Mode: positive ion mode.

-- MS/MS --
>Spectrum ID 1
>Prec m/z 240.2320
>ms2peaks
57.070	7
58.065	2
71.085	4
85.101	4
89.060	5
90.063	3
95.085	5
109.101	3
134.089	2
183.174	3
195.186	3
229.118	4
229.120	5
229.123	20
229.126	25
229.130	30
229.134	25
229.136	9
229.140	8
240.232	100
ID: Tentative composition C15H30NO+. This spectrum alone may not be enough to confirm it. CE 30.

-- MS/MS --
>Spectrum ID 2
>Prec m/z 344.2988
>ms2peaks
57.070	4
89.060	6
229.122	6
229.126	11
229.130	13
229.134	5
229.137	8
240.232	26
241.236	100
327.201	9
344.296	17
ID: The ion is C19H39N2O3+. The selected precursor is its M+1 isotope peak. CE 30.

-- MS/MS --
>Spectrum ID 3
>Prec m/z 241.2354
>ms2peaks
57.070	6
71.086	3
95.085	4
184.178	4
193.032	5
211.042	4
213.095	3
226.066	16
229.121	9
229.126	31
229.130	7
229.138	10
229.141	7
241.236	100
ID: Not annotated. CE 30.

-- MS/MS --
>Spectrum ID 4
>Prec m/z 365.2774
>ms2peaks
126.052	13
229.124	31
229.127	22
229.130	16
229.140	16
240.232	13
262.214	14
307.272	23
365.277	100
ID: Tentative composition C19H38N2NaO3+. CE 30.

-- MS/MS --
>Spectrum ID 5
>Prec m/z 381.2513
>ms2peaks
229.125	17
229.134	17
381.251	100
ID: The ion is C19H38KN2O3+. This ion alone may not settle the call. CE 30.

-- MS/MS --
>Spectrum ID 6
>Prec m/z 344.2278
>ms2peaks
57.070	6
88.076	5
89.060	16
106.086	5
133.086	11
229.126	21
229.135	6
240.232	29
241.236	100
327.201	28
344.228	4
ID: The ion is C14H34NO8+. CE 30.

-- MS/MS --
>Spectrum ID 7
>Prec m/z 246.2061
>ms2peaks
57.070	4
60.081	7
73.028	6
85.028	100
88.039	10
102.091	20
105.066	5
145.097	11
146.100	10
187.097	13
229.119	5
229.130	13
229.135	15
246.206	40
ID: Tentative composition C13H28NO3+. (p = 0.84). CE 30.
Peak formulas, by exact mass: 246.206: precursor; 102.091: C5H12NO+; 88.039: C3H6NO2+; 85.028: C4H5O2+; 73.028: C3H5O2+; 60.081: C3H10N+; 57.070: C4H9+

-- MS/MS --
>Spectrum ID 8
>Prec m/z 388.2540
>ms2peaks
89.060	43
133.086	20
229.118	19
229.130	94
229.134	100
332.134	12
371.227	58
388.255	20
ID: Tentative composition C16H38NO9+. This spectrum alone may not be enough to confirm it. CE 30.

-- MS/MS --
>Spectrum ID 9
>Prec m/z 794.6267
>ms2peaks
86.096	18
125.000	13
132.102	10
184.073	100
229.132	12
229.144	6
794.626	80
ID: Fragments with one fitting formula: 132.102 C6H14NO2+, 86.096 C5H12N+. CE 30.

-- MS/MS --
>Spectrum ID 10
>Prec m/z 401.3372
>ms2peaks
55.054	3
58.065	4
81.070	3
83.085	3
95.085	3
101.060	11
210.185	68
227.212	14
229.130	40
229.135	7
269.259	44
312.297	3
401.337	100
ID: Fragments with one fitting formula: 101.060 C5H9O2+, 81.070 C6H9+, 58.065 C3H8N+. CE 30.

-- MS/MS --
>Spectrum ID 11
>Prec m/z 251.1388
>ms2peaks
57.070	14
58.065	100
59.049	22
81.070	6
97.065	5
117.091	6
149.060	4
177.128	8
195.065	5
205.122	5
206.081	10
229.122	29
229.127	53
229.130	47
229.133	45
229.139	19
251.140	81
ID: Ion C13H19N2O3+, likely [M+H]+ of C13H18N2O3; structure open. CE 30.

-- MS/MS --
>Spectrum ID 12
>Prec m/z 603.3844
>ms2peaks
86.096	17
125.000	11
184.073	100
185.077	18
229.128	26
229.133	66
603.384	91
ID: Tentative composition C31H57NO8P+. CE 30.

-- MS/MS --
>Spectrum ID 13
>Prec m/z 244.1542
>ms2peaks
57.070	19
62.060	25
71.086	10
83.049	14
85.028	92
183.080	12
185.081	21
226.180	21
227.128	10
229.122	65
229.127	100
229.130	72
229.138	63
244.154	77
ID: Tentative composition C12H22NO4+. CE 30.

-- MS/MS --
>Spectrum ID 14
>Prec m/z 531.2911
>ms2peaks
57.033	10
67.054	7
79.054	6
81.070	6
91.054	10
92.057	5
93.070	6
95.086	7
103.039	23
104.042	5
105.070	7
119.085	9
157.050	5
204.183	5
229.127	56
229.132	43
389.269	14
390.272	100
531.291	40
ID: The ion is C26H45NO8P+. The selected precursor is its M+1 isotope peak. CE 30.

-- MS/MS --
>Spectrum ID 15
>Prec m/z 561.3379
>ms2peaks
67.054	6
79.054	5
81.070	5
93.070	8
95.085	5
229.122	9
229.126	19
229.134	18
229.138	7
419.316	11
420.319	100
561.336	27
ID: The ion is C28H51NO8P+. The selected precursor is its M+1 isotope peak. CE 30.

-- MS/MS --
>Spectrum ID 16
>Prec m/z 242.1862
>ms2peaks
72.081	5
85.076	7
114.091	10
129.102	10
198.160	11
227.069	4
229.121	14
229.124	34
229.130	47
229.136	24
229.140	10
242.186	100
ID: Fragments with one fitting formula: 129.102 C6H13N2O+, 114.091 C6H12NO+, 85.076 C4H9N2+, 72.081 C4H10N+. CE 30.

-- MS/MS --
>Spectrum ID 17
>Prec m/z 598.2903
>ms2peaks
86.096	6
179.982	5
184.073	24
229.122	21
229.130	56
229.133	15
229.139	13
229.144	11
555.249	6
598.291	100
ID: Tentative composition C28H50KNO8P+. CE 30.
Peak formulas, by exact mass: 598.291: precursor; 555.249: C26H45KO8P+ (C2H5N lost); 179.982: C2H8KNO4P+; 86.096: C5H12N+

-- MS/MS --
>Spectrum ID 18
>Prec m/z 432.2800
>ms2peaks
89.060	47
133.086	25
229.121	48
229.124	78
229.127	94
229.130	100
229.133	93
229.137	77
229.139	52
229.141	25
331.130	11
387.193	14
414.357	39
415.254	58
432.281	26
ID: Tentative composition C18H42NO10+. This spectrum alone may not be enough to confirm it. CE 30.

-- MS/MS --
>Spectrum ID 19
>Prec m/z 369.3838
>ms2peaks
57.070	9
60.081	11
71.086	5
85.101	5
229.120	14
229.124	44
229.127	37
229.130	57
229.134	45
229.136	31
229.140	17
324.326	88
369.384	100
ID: Ion C23H49N2O+, likely [M+H]+ of C23H48N2O; structure open. CE 30.

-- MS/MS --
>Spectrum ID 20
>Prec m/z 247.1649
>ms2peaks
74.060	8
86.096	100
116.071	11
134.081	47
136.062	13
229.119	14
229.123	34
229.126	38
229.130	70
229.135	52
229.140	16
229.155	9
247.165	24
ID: Ion C11H23N2O4+, likely [M+H]+ of C11H22N2O4; structure open. Likely class: Carboxylic acids and derivatives. (p = 0.80). CE 30.
Peak formulas, by exact mass: 247.165: precursor; 134.081: C5H12NO3+; 116.071: C5H10NO2+; 86.096: C5H12N+; 74.060: C3H8NO+
Candidates for C11H22N2O4 [M+H]+, with the chance of each: COC(C)C(NC(=O)C(N)CC(C)C)C(=O)O, p=0.11; not listed, p=0.89

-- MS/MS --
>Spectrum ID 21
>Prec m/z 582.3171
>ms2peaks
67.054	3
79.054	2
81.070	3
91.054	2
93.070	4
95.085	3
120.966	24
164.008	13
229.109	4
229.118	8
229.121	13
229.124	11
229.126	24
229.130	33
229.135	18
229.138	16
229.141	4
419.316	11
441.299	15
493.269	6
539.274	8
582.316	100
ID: Tentative composition C28H50NNaO8P+. CE 30.
Peak formulas, by exact mass: 582.316: precursor; 539.274: C26H45NaO8P+ (C2H5N lost); 493.269: C25H43NaO6P+ (C3H7NO2 lost); 441.299: C24H44NO4P+•; 419.316: C26H43O4+; 164.008: C2H8NNaO4P+; 95.085: C7H11+; 93.070: C7H9+; 91.054: C7H7+; 81.070: C6H9+; 79.054: C6H7+; 67.054: C5H7+

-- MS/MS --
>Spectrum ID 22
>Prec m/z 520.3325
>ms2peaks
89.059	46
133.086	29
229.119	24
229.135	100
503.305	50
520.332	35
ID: The ion is C22H50NO12+. Likely class: Organooxygen compounds. (p = 0.97). CE 30.
Peak formulas, by exact mass: 520.332: precursor; 503.305: C22H47O12+ (NH3 lost); 133.086: C6H13O3+; 89.059: C4H9O2+
